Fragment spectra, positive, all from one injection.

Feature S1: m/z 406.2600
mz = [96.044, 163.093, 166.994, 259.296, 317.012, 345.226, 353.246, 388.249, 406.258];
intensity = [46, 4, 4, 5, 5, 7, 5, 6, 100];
label = ["C5H6NO+", "", "", "", "", "", "", "C23H34NO4+ (H2O lost)", "precursor"]
Interpretation: Best ion formula, uncertain: C23H36NO5+. A better scan would help confirm this. Estimated probability 0.90. tR 284 s.

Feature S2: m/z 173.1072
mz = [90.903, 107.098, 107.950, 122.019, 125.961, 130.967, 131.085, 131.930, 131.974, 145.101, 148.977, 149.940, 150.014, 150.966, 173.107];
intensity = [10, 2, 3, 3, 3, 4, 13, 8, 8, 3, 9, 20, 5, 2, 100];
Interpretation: The ion is C11H13N2+. A better scan would help confirm this. tR 285 s.

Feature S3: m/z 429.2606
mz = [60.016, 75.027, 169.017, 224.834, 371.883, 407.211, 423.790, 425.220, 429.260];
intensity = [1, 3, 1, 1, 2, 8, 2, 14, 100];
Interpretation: Best ion formula, uncertain: C24H38NaO5+. A better scan would help confirm this. tR 287 s.

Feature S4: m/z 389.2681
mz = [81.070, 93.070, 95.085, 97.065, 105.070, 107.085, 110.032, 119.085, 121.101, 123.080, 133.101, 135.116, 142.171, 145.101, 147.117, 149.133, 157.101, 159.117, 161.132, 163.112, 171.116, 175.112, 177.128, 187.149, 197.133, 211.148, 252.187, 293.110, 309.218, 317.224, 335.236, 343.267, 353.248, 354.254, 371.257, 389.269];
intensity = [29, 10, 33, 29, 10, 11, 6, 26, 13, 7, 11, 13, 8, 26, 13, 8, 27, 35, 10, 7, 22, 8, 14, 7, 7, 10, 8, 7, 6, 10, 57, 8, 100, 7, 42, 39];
label = ["C6H9+", "C7H9+", "C7H11+", "C6H9O+", "C8H9+", "C8H11+", "", "C9H11+", "C9H13+", "C8H11O+", "C10H13+", "C10H15+", "", "C11H13+", "C11H15+", "C11H17+", "C12H13+", "C12H15+", "C12H17+", "C11H15O+", "C13H15+", "C12H15O+", "C12H17O+", "C14H19+", "C15H17+", "C16H19+", "", "", "", "", "C24H31O+ (3 H2O lost)", "", "C24H33O2+ (2 H2O lost)", "", "C24H35O3+ (H2O lost)", "precursor"]
Interpretation: Likely CC(CCC(=O)O)C1CCC2C3C(O)C(O)C4CC(O)CCC4(C)C3CC(O)C12C or a close isomer (C24H40O6, [M+H-2H2O]+). Estimated probability 0.80. tR 288 s.
Ranked candidates: 3beta,7alpha,12alpha-Trihydroxychol-5-en-24-oic Acid, CC(CCC(=O)O)C1CCC2C3C(O)C=C4CC(O)CCC4(C)C3CC(O)C12C as [M+H-H2O]+, p=0.11; CC(CCC(=O)O)C1CCC2C3C(O)C(O)C4CC(O)CCC4(C)C3CC(O)C12C as [M+H-2H2O]+, p=0.05; CC(CCC(=O)O)C1CCC2C3C(=O)C(O)C4CC(O)CCC4(C)C3CCC12C as [M+H-H2O]+, p=0.04; other, p=0.80

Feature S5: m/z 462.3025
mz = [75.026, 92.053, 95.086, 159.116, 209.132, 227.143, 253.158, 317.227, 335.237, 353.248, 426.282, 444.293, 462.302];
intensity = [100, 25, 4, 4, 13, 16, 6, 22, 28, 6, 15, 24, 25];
label = ["C3H7S+", "C3H10NS+", "C7H11+", "C12H15+", "C16H17+", "C16H19O+", "C18H21O+", "C24H29+", "C24H31O+", "C24H33O2+", "C27H40NOS+ (2 H2O lost)", "C27H42NO2S+ (H2O lost)", "precursor"]
Interpretation: [M+H-H2O]+ of C27H45NO4S; best candidate, uncertain: CSCCNC(=O)CCC(C)C1CCC2C3C(=O)CC4CC(O)CCC4(C)C3CC(O)C12C. Estimated probability 0.58. tR 289 s.
Ranked candidates for C27H45NO4S [M+H-H2O]+: CSCCNC(=O)CCC(C)C1CCC2C3C(=O)CC4CC(O)CCC4(C)C3CC(O)C12C, p=0.58; other, p=0.42

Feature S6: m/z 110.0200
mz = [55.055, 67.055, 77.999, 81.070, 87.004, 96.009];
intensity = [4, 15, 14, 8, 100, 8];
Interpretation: Probably not a sample metabolite as such: magnesium adduct ion, MgC2H4N3O+. A better scan would help confirm this. Estimated probability 0.90. tR 291 s.

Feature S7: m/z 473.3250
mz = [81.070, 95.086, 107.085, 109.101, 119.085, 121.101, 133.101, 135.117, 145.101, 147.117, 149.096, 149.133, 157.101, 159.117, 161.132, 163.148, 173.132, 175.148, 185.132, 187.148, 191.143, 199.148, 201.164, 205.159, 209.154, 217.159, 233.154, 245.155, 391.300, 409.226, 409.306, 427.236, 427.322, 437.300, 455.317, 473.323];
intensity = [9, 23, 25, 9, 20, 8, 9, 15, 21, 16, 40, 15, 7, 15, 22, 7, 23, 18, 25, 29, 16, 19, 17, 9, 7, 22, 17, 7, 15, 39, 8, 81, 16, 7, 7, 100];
label = ["C6H9+", "C7H11+", "C8H11+", "C8H13+", "C9H11+", "C9H13+", "C10H13+", "C10H15+", "C11H13+", "C11H15+", "C10H13O+", "C11H17+", "C12H13+", "C12H15+", "C12H17+", "C12H19+", "C13H17+", "C13H19+", "C14H17+", "C14H19+", "C13H19O+", "C15H19+", "C15H21+", "C14H21O+", "C13H21O2+", "C15H21O+", "C15H21O2+", "", "C28H39O+ (CH6O4 lost)", "", "", "", "C28H43O3+ (CH2O2 lost)", "", "C29H43O4+ (H2O lost)", "precursor"]
Interpretation: C29H45O5+; most likely C29H44O5 as [M+H]+. No structure assigned. A better scan would help confirm this. Estimated probability 0.75. tR 293 s.

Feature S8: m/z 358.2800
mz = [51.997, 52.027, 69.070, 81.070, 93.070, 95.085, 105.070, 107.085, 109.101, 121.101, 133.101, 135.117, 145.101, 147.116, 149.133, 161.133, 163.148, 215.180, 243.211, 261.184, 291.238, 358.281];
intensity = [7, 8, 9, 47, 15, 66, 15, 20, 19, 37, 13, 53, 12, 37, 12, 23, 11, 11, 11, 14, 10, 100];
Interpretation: Small ions: 147.116 C11H15+, 145.101 C11H13+, 135.117 C10H15+, 133.101 C10H13+, 121.101 C9H13+, 109.101 C8H13+, 107.085 C8H11+, 105.070 C8H9+, 95.085 C7H11+, 93.070 C7H9+, 81.070 C6H9+, 69.070 C5H9+. Formula: undetermined. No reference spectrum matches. tR 297 s.

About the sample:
Source: Rattus norvegicus
MS platform: Q Exactive
Preparation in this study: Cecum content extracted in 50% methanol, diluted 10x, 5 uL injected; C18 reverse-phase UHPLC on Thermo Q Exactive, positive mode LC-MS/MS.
Run details: setting: site MI; extract: 50% MeOH; method: C18 reverse phase, positive mode, Q Exactive; material: cecum
Project: CMI - SEED - Cecum Metabolomics
